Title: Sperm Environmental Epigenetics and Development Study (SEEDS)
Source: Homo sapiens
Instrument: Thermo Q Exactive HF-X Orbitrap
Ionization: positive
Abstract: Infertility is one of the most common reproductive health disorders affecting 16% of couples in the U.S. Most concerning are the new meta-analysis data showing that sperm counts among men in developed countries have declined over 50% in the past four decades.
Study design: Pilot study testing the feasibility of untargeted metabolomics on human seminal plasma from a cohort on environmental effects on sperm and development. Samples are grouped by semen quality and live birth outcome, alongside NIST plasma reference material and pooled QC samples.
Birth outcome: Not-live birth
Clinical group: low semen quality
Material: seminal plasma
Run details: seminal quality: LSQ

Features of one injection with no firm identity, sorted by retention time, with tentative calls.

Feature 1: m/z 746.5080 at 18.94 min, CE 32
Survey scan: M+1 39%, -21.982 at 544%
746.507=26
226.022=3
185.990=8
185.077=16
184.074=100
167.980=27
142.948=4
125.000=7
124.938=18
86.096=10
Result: By mass alone: 86.096 C5H12N+. Tentative formulas, best first: C43H69N3NaO6+ 0.09. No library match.

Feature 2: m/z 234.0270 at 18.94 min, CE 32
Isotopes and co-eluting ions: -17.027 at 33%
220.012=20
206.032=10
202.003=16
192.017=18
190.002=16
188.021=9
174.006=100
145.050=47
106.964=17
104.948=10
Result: Precursor loses C2H2O to 192.017, C2H4O2 to 174.006. By mass alone: 145.050 C6H9O4+. Tentative formulas, best first: C6H9N3O5P+ 0.22. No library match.

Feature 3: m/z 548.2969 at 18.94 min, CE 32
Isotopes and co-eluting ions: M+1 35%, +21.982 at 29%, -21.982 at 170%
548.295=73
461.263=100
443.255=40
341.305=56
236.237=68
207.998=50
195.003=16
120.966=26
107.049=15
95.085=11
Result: A weak lead: LPS 18:0, C24H48NO9P, [M+Na]+. (p = 0.59).
Peak formulas, by exact mass: 95.085 C7H11+ | 107.049 C7H7O+ | 195.003 C3H9NaO6P+ | 207.998 C3H8NNaO6P+ | 236.237 C16H30N+ | 341.305 C21H41O3+ | 461.263 C21H43NaO7P+ (loss of C3H5NO2) | 548.295 C24H48NNaO9P+ (precursor)

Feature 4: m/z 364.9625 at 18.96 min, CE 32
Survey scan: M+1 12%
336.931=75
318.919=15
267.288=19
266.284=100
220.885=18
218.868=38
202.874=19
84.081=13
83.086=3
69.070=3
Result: Likely inorganic or metal-containing ion. (p = 0.80)

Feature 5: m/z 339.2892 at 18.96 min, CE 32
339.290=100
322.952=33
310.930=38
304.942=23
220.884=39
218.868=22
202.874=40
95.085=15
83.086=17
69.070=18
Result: Best ion formula, uncertain: C21H39O3+. The spectrum may be mixed.

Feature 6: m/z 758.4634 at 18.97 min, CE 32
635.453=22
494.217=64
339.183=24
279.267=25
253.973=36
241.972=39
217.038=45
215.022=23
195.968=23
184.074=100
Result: No formula scored well. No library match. The spectrum may be mixed.

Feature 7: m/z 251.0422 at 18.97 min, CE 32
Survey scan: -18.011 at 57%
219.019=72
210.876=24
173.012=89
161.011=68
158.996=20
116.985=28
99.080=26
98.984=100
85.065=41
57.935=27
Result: By mass alone: 99.080 C6H11O+, 85.065 C5H9O+. No formula scored well. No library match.

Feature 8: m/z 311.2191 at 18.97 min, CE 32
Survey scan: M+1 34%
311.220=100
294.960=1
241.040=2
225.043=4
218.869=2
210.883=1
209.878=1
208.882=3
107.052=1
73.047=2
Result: Reads as magnesium adduct ion (MgC18H32ONa+). This scan alone may not settle the call. (p = 0.95)

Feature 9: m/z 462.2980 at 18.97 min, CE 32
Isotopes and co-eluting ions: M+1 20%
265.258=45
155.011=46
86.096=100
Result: A weak lead: LPE 18:1, C23H46NO7P, [M+H-H2O]+. Another ion of the same compound would help confirm this. (p = 0.51).
Peak formulas, by exact mass: 86.096 C5H12N+ | 155.011 C3H8O5P+

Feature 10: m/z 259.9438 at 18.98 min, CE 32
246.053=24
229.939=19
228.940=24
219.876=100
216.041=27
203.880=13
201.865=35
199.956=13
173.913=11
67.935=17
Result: Likely inorganic or metal-containing ion. (p = 0.80) The spectrum may be mixed.

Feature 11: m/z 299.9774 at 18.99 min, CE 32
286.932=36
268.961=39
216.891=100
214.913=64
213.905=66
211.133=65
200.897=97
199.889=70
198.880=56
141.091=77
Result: Likely inorganic or metal-containing ion. (p = 0.80) The spectrum may be mixed.

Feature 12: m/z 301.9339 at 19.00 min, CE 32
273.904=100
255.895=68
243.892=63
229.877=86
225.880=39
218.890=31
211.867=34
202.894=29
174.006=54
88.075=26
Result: Likely inorganic or metal-containing ion. (p = 0.80) The spectrum may be mixed.

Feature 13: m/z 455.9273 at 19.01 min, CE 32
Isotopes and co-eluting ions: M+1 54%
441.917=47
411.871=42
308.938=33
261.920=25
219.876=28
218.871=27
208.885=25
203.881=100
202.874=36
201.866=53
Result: Likely inorganic or metal-containing ion. (p = 0.80)

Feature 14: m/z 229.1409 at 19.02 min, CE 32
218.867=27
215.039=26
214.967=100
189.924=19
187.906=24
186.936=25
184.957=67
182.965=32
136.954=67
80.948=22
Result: Likely inorganic or metal-containing ion. (p = 0.80) The spectrum may be mixed.

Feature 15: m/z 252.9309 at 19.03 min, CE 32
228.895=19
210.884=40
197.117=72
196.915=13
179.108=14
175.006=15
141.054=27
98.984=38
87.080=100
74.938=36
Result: Precursor loses C3H6 to 210.884. No formula scored well. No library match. The spectrum may be mixed.

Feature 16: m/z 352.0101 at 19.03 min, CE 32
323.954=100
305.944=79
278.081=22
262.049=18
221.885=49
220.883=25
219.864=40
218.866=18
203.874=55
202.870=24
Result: Likely inorganic or metal-containing ion. (p = 0.80) The spectrum may be mixed.

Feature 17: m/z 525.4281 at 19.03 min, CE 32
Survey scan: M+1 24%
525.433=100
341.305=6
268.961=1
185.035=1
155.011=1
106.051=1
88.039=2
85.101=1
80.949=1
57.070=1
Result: By mass alone: 88.039 C3H6NO2+, 85.101 C6H13+, 57.070 C4H9+. No formula scored well. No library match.

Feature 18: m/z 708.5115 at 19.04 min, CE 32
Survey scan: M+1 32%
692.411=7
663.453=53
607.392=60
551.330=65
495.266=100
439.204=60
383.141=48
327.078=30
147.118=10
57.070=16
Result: Precursor loses C2H7N to 663.453. By mass alone: 57.070 C4H9+. Tentative formulas, best first: C44H71NO4P+ 0.26. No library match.

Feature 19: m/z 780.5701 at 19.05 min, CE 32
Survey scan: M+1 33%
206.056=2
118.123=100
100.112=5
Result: Best ion formula, uncertain: C43H84KNO6P+. Another ion of the same compound would help confirm this. (p = 0.87).
Peak formulas, by exact mass: 100.112 C6H14N+ | 118.123 C6H16NO+

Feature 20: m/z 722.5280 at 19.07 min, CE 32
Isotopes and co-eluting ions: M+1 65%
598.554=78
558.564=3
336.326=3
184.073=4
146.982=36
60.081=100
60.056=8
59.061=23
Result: By mass alone: 60.081 C3H10N+, 59.061 C2H7N2+. No formula scored well. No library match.

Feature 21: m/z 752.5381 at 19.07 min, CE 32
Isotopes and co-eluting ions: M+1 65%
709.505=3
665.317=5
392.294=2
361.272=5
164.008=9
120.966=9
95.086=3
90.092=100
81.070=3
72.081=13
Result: By mass alone: 90.092 C4H12NO+, 72.081 C4H10N+. No formula scored well. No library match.

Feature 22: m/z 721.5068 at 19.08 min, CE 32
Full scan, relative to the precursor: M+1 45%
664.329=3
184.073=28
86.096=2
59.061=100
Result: Best ion formula, uncertain: C44H70N2O4P+. Another ion of the same compound would help confirm this. (p = 0.59).
Peak formulas, by exact mass: 59.061 C2H7N2+ | 184.073 C5H15NO4P+

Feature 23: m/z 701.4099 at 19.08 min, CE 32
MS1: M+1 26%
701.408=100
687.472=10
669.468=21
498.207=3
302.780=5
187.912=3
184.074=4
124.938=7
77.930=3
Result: Composition C42H63KO4P+; not identified further. Another ion of the same compound would help confirm this.

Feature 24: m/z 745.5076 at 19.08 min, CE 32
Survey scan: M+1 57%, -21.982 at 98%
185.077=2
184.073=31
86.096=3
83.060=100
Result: By mass alone: 83.060 C4H7N2+. Tentative formulas, best first: C39H70N4NaO8+ 0.24. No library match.

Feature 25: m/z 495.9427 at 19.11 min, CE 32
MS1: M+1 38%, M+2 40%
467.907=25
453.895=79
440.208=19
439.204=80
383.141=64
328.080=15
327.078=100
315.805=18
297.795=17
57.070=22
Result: Likely inorganic or metal-containing ion. This scan alone may not settle the call. (p = 0.78)

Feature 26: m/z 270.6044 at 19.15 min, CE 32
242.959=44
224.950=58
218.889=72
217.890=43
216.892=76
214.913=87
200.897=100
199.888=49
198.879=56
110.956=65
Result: Likely inorganic or metal-containing ion. (p = 0.80) The spectrum may be mixed.

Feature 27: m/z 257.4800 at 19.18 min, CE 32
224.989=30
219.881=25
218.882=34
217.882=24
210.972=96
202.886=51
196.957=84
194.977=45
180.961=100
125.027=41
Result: Likely inorganic or metal-containing ion. (p = 0.80) The spectrum may be mixed.

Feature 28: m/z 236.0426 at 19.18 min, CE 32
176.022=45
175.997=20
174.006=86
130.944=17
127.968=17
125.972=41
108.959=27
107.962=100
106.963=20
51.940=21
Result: Likely inorganic or metal-containing ion. (p = 0.80) The spectrum may be mixed.

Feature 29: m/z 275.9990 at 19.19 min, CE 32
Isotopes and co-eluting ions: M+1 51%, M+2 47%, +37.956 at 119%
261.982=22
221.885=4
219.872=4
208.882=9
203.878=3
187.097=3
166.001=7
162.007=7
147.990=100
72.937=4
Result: Likely inorganic or metal-containing ion. (p = 0.80)

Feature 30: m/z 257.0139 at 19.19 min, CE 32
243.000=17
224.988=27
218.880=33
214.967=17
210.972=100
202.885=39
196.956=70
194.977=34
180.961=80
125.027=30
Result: Likely inorganic or metal-containing ion. (p = 0.80) The spectrum may be mixed.

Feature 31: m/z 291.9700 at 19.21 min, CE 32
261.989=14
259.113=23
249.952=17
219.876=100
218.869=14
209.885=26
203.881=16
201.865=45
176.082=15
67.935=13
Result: Likely inorganic or metal-containing ion. (p = 0.80)

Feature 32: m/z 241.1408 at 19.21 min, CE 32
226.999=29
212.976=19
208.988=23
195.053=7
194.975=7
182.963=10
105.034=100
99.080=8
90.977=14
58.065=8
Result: By mass alone: 99.080 C6H11O+, 58.065 C3H8N+. No formula scored well. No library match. The spectrum may be mixed.

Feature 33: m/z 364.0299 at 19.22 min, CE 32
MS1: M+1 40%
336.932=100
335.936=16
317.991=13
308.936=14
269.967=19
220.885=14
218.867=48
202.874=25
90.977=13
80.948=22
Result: Likely inorganic or metal-containing ion. (p = 0.80)

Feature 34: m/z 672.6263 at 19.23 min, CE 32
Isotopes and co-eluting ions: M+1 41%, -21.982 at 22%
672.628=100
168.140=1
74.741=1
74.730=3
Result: Composition C42H83NNaO3+; not identified further. Another ion of the same compound would help confirm this.
